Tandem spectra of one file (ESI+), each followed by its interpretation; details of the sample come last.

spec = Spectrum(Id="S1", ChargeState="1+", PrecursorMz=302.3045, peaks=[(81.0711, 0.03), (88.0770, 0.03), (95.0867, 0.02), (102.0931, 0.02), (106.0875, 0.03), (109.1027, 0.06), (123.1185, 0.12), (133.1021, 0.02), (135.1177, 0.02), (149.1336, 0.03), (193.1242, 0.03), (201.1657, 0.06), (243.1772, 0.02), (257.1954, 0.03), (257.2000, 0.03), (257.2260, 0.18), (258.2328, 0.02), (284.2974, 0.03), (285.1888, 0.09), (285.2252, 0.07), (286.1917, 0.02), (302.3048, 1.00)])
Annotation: Best ion formula, uncertain: C18H40NO2+. Eluted at 341 s.

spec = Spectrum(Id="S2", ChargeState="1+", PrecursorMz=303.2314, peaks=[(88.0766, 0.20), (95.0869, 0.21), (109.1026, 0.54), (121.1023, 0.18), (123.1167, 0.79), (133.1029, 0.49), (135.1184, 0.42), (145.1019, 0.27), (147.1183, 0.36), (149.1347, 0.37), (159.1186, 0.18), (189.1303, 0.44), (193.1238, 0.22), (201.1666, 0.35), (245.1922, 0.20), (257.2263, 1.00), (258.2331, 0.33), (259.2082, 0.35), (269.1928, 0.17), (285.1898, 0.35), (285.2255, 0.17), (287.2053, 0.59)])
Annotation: Composition C20H31O2+; not identified further. Eluted at 339 s.

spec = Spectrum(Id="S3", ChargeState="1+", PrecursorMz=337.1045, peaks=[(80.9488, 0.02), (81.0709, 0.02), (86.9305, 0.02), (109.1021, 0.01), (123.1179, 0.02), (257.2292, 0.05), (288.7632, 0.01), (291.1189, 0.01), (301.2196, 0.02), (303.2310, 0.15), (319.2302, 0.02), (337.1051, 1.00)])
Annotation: Composition C18H18NaO5+; not identified further. Another ion of the same compound would help confirm this. Eluted at 340 s.

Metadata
Organism: Homo sapiens
MS platform: Q Exactive
Preparation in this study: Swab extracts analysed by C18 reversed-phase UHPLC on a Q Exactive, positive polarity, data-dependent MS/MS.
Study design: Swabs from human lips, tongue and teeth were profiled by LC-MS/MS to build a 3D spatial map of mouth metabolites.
Method: C18 RP-UHPLC, Q Exactive, positive mode
Material: mouth swab
Title: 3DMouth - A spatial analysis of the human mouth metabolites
Keywords: Human, Swab, Mouth, Teeth
